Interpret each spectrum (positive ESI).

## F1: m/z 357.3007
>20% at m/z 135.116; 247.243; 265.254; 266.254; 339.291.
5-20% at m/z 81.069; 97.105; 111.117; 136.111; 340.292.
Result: Ion formula C21H41O4+; adduct and structure open. A better scan would help confirm this. Retention 564 s.

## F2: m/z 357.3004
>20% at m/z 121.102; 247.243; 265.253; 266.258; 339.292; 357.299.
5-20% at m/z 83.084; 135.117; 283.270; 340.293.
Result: Ion formula C21H41O4+; adduct and structure open. A better scan would help confirm this. Retention 565 s.

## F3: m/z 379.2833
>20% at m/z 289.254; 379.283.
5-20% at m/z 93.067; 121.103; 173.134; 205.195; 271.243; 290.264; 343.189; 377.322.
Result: Tentative composition C21H40NaO4+. A better scan would help confirm this. Retention 565 s.

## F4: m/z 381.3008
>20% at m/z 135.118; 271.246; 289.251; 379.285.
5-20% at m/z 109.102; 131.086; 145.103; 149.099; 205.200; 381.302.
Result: Probably MG 20:3, C23H40O4, as [M+H]+. Retention 566 s.

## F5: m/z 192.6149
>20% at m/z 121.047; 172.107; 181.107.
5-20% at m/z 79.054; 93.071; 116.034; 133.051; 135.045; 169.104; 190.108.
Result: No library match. Formula: undetermined. Retention 566 s.

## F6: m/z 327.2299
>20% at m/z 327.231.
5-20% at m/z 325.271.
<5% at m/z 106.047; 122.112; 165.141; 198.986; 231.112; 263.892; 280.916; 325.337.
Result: Ion formula C20H32NaO2+; adduct and structure open. Another ion of the same compound would help confirm this. Retention 568 s.

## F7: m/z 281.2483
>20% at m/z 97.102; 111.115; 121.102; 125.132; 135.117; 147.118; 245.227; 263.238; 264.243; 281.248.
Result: A weak lead: FA 18:2, C18H32O2, [M+H]+. Retention 569 s.

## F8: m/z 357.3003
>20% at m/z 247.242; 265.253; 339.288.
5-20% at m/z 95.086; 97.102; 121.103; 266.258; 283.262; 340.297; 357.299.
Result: Ion formula C21H41O4+; adduct and structure open. A better scan would help confirm this. Retention 569 s.
Fragment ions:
95.086 C7H11+
97.102 C7H13+
247.242 C18H31+
265.253 C18H33O+ (C3H8O3 lost)
283.262 C18H35O2+ (C3H6O2 lost)
339.288 C21H39O3+ (H2O lost)
357.299 C21H41O4+ precursor

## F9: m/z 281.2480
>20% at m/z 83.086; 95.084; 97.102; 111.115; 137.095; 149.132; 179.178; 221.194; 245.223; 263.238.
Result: Ion formula C18H33O2+; adduct and structure open. Retention 570 s.

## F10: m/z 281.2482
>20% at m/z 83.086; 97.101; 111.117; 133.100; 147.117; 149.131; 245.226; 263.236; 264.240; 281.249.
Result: Ion formula C18H33O2+; adduct and structure open. Retention 573 s.

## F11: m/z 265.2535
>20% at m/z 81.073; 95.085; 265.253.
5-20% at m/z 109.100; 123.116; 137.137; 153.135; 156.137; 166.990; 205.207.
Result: Ion formula C18H33O+; adduct and structure open. A better scan would help confirm this. Retention 574 s.

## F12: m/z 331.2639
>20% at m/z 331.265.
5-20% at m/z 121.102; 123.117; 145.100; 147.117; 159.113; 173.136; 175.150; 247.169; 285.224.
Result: Ion formula C22H35O2+; adduct and structure open. Retention 577 s.

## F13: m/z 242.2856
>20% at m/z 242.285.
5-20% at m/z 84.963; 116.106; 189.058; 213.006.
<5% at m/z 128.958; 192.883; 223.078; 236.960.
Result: Tentative composition C16H36N+. A better scan would help confirm this. Retention 579 s.

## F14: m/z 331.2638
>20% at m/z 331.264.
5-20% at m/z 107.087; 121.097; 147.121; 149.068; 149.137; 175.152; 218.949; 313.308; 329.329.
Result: Tentative composition C22H35O2+. Retention 580 s.

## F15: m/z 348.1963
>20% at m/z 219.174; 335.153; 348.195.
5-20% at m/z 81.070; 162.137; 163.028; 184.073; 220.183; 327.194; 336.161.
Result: Tentative composition C23H26NO2+. Retention 583 s.

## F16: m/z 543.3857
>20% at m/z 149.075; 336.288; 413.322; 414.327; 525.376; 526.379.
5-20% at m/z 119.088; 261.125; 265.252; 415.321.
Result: Ion C29H55N2O5S+, likely [M+H]+ of C29H54N2O5S; structure open. Class: Fatty Acyls. A better scan would help confirm this. Retention 586 s.
Fragment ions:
119.088 C6H15S+
149.075 C5H13N2OS+
265.252 C18H33O+
413.322 C28H45S+
415.321 C27H43O3+
526.379 C29H54N2O4S+•
Ranked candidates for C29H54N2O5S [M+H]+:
0.14 CCCCCCCCC=CCCCCCCCC(=O)SCCNC(=O)CCNC(=O)C(O)C(C)(C)CO (in silico)
0.86 something else

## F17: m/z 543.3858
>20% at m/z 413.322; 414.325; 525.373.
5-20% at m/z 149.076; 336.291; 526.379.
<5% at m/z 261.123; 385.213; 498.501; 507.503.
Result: Ion formula C29H55N2O5S+; adduct and structure open. A better scan would help confirm this. Retention 587 s.

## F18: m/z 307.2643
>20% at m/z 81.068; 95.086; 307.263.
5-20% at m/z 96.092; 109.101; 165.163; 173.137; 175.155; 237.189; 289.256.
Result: Ion formula C20H35O2+; adduct and structure open. Retention 590 s.

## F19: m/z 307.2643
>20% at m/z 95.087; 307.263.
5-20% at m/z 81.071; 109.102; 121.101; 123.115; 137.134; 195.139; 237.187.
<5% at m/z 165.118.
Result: Ion formula C20H35O2+; adduct and structure open. A better scan would help confirm this. Retention 591 s.

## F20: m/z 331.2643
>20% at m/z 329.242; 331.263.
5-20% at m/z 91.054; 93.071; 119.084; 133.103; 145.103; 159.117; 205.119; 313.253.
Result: Tentative composition C22H35O2+. Retention 591 s.

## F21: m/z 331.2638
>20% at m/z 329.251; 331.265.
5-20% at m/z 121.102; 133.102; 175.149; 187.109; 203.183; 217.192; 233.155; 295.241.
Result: Tentative composition C22H35O2+. Retention 592 s.

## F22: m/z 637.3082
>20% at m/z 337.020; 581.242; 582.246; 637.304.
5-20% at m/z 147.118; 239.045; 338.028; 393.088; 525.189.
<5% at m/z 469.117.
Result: Tentative composition C33H51O8P2+. Retention 594 s.

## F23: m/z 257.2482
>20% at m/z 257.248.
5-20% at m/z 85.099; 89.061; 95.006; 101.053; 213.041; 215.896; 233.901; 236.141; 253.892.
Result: Ion formula C16H33O2+; adduct and structure open. A better scan would help confirm this. Retention 598 s.

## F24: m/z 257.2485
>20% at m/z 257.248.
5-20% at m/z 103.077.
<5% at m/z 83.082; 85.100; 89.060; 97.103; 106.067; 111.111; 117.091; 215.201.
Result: Ion formula C16H33O2+; adduct and structure open. Retention 600 s.

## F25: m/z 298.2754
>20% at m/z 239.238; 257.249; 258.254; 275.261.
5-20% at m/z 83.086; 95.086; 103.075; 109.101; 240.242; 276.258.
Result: Ion formula C18H36NO2+; adduct and structure open. A better scan would help confirm this. Retention 601 s.

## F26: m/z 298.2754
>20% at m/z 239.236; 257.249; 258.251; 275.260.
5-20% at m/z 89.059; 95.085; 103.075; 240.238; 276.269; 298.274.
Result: Ion formula C18H36NO2+; adduct and structure open. Retention 602 s.

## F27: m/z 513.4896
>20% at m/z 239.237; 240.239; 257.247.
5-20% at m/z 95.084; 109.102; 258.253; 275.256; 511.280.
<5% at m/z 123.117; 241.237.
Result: Ion formula C32H65O4+; adduct and structure open. A better scan would help confirm this. Retention 602 s.
Fragment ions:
109.102 C8H13+
123.117 C9H15+
239.237 C16H31O+
257.247 C16H33O2+

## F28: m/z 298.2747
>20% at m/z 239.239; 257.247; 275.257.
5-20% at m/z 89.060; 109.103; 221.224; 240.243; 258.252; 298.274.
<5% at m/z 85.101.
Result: Ion formula C18H36NO2+; adduct and structure open. A better scan would help confirm this. Retention 603 s.

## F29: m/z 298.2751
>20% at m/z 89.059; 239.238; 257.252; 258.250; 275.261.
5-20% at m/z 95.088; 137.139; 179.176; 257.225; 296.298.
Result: Tentative composition C18H36NO2+. A better scan would help confirm this. Some main peaks are unassigned, so the spectrum may be mixed. Retention 605 s.

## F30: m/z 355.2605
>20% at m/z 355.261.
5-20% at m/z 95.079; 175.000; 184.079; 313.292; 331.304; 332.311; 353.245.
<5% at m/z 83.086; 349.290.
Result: Ion formula C22H36NaO2+; adduct and structure open. Another ion of the same compound would help confirm this. Retention 610 s.

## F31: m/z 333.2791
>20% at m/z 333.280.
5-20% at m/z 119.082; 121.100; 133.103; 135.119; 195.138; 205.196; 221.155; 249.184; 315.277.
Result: Ion formula C22H37O2+; adduct and structure open. Retention 611 s.

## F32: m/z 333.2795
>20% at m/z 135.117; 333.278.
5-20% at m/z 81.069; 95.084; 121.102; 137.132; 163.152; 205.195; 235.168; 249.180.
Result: A weak lead: FA 22:4, C22H36O2, [M+H]+. Retention 612 s.

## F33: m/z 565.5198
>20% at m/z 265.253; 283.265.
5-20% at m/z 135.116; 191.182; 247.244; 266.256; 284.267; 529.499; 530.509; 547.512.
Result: Ion formula C36H69O4+; adduct and structure open. A better scan would help confirm this. Retention 613 s.

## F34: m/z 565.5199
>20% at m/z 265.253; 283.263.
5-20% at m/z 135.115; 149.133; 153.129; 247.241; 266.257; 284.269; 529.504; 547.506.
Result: Ion formula C36H69O4+; adduct and structure open. A better scan would help confirm this. Retention 614 s.
Fragment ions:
149.133 C11H17+
247.241 C18H31+
265.253 C18H33O+
283.263 C18H35O2+

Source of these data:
Organism or sample type: Mus musculus
Acquired on: maXis
Treatment: poly I:C, Streptococcus
Material: fetal intestine
Data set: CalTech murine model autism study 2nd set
